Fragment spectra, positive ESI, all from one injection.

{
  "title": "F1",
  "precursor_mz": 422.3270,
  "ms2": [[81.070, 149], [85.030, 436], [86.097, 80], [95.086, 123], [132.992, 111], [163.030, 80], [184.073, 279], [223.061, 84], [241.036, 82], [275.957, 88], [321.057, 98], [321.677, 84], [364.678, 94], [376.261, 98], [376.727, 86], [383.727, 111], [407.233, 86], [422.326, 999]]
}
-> Fragments with one fitting formula: 95.086 C7H11+, 86.097 C5H12N+, 85.030 C4H5O2+, 81.070 C6H9+. No formula scored well. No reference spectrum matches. Elutes at 493 s.

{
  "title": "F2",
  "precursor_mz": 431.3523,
  "ms2": [[97.067, 67], [130.078, 65], [147.046, 68], [151.076, 999, "C9H11O2+"], [152.991, 68], [181.027, 108], [184.074, 226], [211.028, 68], [221.146, 67], [286.137, 79], [340.675, 70], [364.254, 82], [366.191, 85], [397.312, 199, "C27H41O2+ (loss of CH6O)"], [413.349, 67], [422.715, 111], [429.233, 102], [431.352, 75, "C28H47O3+ precursor"]]
}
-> Best ion formula, uncertain: C28H47O3+. (p = 0.89). Elutes at 498 s.

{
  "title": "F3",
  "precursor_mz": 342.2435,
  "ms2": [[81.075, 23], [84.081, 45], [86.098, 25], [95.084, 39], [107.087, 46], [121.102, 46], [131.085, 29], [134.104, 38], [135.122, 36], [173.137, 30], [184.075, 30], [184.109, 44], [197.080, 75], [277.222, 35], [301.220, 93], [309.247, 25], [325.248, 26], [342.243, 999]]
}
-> Fragments with one fitting formula: 121.102 C9H13+, 84.081 C5H10N+. Possible markers: 84.081 (lysine or pipecolate immonium). No formula scored well. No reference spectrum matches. Elutes at 500 s.

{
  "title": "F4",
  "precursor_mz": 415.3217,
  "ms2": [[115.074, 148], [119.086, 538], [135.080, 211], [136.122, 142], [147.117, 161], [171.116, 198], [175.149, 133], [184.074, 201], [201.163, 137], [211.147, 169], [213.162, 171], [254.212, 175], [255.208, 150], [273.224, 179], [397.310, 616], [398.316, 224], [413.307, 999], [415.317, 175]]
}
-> The ion is C27H43O3+. Elutes at 480 s.

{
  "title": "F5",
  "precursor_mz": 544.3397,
  "ms2": [[106.050, 63, "C3H8NO3+"], [123.079, 34], [124.999, 73], [184.074, 999, "C5H15NO4P+"], [185.076, 78], [287.240, 51], [295.212, 32], [361.273, 140], [362.279, 46], [374.283, 33], [441.215, 33], [483.263, 40], [498.494, 122], [498.993, 47], [507.497, 95], [526.337, 73], [528.275, 37], [544.345, 260, "C28H51NO7P+ precursor"]]
}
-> Tentatively the lipid LPC 20:4 (C28H50NO7P, [M+H]+). (p = 0.58). Elutes at 485 s.

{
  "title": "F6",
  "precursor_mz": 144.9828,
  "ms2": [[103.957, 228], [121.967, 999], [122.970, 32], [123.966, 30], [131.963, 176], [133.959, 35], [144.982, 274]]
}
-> Best ion formula, uncertain: C5H2N2NaS+. The call may need more than this one scan. Some main peaks are unassigned, so the spectrum may be mixed. Elutes at 510 s.

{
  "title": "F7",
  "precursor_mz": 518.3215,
  "ms2": [[86.097, 85, "C5H12N+"], [104.108, 781, "C5H14NO+"], [105.111, 40], [125.002, 29], [146.982, 116, "C2H5NaO4P+"], [162.947, 56], [180.958, 44], [184.074, 56], [313.275, 140, "C19H37O3+"], [314.278, 36], [459.248, 575, "C21H41NaO7P+ (loss of C3H9N)"], [460.252, 181], [478.331, 54], [485.777, 37], [515.314, 384], [515.815, 321], [516.315, 112], [518.322, 999, "C24H50NNaO7P+ precursor"]]
}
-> Likely the lipid LPC 16:0 (C24H50NO7P, [M+Na]+). (p = 0.89). Elutes at 503 s.

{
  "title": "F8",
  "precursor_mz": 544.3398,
  "ms2": [[86.097, 85, "C5H12N+"], [104.108, 309, "C5H14NO+"], [106.048, 35], [125.001, 84, "C2H6O4P+"], [146.983, 40], [163.016, 35, "C5H8O4P+"], [166.070, 35], [184.073, 698, "C5H15NO4P+"], [185.082, 36, "C9H13O4+"], [359.221, 29, "C15H36O7P+ (loss of C13H15N)"], [361.283, 45], [483.245, 33], [498.497, 41], [507.496, 117], [526.312, 29], [527.329, 35], [542.319, 78], [544.339, 999, "C28H51NO7P+ precursor"]]
}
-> Tentatively the lipid LPC 20:4 (C28H50NO7P, [M+H]+). (p = 0.64). Elutes at 493 s.

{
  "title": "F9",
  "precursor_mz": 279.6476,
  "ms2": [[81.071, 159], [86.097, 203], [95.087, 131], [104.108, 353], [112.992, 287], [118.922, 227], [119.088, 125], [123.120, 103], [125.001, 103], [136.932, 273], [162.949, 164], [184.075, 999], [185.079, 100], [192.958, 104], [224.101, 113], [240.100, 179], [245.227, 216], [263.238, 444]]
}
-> No formula scored well. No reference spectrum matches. Elutes at 490 s.

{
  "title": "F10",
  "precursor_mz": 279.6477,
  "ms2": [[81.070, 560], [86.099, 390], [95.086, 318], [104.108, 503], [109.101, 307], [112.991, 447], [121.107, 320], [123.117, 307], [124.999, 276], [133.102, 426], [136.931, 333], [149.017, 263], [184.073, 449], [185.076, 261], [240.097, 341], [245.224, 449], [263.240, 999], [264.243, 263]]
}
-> No formula scored well. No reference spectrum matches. Elutes at 491 s.

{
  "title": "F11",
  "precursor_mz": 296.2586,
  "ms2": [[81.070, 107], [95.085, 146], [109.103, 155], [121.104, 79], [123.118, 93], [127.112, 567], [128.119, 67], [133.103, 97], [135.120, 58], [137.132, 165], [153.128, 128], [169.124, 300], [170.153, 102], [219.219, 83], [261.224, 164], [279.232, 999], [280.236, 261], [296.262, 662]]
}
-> Ranked ion formulas (unconfirmed): C18H34NO2+ 0.91. Top candidate: [M+H]+ of C18H33NO2. Under C18H34NO2+: fragments: 279.232 C18H31O2+, 169.124 C10H17O2+, 153.128 C10H17O+, 127.112 C8H15O+, 123.118 C9H15+, 95.085 C7H11+, 81.070 C6H9+. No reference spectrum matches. Elutes at 499 s.

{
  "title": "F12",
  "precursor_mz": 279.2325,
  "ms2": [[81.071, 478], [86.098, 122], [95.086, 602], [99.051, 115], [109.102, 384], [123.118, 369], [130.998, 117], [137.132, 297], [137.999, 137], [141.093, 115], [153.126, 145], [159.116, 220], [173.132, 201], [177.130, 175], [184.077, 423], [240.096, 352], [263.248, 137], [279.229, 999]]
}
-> Fragments with one fitting formula: 137.132 C10H17+, 123.118 C9H15+, 109.102 C8H13+, 95.086 C7H11+. No formula scored well. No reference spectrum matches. Elutes at 508 s.

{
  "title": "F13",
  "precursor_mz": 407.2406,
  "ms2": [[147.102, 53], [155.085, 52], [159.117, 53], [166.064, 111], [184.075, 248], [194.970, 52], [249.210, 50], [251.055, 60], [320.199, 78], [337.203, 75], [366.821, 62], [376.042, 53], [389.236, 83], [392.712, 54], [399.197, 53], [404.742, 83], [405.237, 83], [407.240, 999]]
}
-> Fragments with one fitting formula: 159.117 C12H15+, 155.085 C12H11+. No formula scored well. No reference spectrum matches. Elutes at 481 s.

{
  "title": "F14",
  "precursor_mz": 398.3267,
  "ms2": [[85.029, 320, "C4H5O2+"], [107.085, 10], [121.101, 26, "C9H13+"], [144.103, 32, "C7H14NO2+"], [184.072, 16], [237.218, 13], [339.258, 20], [398.327, 999, "C23H44NO4+ precursor"]]
}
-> The ion is C23H44NO4+. This scan alone may not settle the call. (p = 0.97). Elutes at 497 s.

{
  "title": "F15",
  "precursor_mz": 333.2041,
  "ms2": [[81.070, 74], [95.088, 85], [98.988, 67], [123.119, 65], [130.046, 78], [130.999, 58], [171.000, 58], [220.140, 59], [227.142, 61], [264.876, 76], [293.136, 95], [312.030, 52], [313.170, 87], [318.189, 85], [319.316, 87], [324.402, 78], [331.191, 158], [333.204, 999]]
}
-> Fragments with one fitting formula: 81.070 C6H9+. No formula scored well. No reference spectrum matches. Elutes at 494 s.

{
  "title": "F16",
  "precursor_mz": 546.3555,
  "ms2": [[86.095, 45], [87.097, 54], [104.108, 316, "C5H14NO+"], [125.002, 106], [146.984, 170, "C4H4O4P+"], [163.152, 49], [184.074, 999, "C5H15NO4P+"], [185.079, 86], [239.170, 46], [251.237, 40], [265.253, 47, "C18H33O+"], [339.289, 164, "C21H39O3+"], [340.287, 83, "C20H38NO3+"], [421.268, 38], [478.333, 63, "C24H49NO6P+ (loss of C4H4O)"], [485.260, 157], [544.332, 468], [546.354, 595, "C28H53NO7P+ precursor"]]
}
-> Tentatively the lipid LPC 20:3 (C28H52NO7P, [M+H]+). (p = 0.57). Elutes at 508 s.

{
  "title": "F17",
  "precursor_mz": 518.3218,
  "ms2": [[86.098, 112, "C5H12N+"], [104.108, 495, "C5H14NO+"], [105.111, 42], [125.001, 35], [146.984, 102], [162.947, 33], [180.957, 45], [184.074, 255], [313.273, 105], [314.279, 48], [459.250, 423, "C21H41NaO7P+ (loss of C3H9N)"], [460.251, 106], [462.268, 40], [478.322, 63], [515.314, 217], [515.820, 185], [516.314, 89], [518.322, 999, "C24H50NNaO7P+ precursor"]]
}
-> Likely the lipid LPC 16:0 (C24H50NO7P, [M+Na]+). (p = 0.88). Elutes at 506 s.

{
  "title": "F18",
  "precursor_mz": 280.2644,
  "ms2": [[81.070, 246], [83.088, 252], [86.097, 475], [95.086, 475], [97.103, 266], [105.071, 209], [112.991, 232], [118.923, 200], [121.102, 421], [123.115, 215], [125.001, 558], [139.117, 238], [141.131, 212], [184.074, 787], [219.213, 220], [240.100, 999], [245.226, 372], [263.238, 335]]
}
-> Losses from the precursor: NH3 to 263.238. Fragments with one fitting formula: 121.102 C9H13+, 95.086 C7H11+, 86.097 C5H12N+, 81.070 C6H9+. No formula scored well. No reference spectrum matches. Elutes at 480 s.

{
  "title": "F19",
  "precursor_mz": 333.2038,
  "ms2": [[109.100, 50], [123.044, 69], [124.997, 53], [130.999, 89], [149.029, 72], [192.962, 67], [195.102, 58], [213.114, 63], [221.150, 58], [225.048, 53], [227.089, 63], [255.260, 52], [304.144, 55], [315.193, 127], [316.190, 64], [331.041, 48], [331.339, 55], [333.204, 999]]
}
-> Best ion formula, uncertain: C18H30NaO4+. Elutes at 511 s.

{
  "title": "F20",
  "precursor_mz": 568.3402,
  "ms2": [[86.097, 39], [88.039, 41, "C3H6NO2+"], [124.999, 61], [184.074, 999, "C5H15NO4P+"], [185.079, 54], [385.277, 55, "C25H37O3+ (loss of C5H14NO4P)"], [566.342, 48], [568.344, 257]]
}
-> Likely formula C30H50NO7P ([M+H]+, ion C30H51NO7P+). Class: Glycerophospholipids. (p = 0.83). Elutes at 485 s.

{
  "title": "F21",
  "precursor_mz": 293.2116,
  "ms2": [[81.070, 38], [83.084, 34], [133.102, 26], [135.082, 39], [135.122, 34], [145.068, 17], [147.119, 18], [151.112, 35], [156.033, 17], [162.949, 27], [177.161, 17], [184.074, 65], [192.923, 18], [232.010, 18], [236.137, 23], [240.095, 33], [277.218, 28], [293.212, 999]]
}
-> Fragments with one fitting formula: 133.102 C10H13+, 81.070 C6H9+. No formula scored well. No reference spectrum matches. Elutes at 484 s.

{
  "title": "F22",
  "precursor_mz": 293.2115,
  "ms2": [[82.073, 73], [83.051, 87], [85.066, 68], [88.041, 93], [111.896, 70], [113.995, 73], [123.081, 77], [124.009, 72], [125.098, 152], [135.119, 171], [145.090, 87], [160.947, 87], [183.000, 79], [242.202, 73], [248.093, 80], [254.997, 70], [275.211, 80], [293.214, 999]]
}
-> Best ion formula, uncertain: C18H29O3+. This scan alone may not settle the call. Elutes at 485 s.

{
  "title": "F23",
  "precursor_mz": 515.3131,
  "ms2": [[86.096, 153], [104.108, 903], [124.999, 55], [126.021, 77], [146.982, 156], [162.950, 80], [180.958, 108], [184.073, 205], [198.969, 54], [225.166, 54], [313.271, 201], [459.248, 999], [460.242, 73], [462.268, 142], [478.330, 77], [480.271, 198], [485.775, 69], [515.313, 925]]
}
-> Fragments with one fitting formula: 104.108 C5H14NO+, 86.096 C5H12N+. Possible markers: 104.108 (choline). No formula scored well. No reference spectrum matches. Elutes at 506 s.

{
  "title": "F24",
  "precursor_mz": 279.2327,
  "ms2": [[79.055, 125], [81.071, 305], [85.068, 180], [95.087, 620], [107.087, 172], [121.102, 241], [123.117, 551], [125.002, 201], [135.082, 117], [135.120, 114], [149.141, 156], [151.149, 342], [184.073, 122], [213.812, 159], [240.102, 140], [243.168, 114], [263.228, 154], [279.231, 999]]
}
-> Fragments with one fitting formula: 151.149 C11H19+, 135.082 C9H11O+, 123.117 C9H15+, 121.102 C9H13+, 107.087 C8H11+, 95.087 C7H11+, 79.055 C6H7+. No formula scored well. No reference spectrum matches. Elutes at 507 s.

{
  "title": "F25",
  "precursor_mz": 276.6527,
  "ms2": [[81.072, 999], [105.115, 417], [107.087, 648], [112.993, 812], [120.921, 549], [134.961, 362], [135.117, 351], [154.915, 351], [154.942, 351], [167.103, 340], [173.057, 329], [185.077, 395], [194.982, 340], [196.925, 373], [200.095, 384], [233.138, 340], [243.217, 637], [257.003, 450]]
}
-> No formula scored well. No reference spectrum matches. Elutes at 505 s.

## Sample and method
Organism or sample type: Mus musculus
Acquired on: maXis 4G
Study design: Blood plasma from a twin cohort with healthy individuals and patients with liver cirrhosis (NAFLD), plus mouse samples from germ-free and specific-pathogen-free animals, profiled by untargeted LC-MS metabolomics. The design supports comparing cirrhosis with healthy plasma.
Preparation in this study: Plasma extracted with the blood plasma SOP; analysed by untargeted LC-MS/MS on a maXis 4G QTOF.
Group: germ-free mouse
Study: Nobel twin study blood plasma
MassIVE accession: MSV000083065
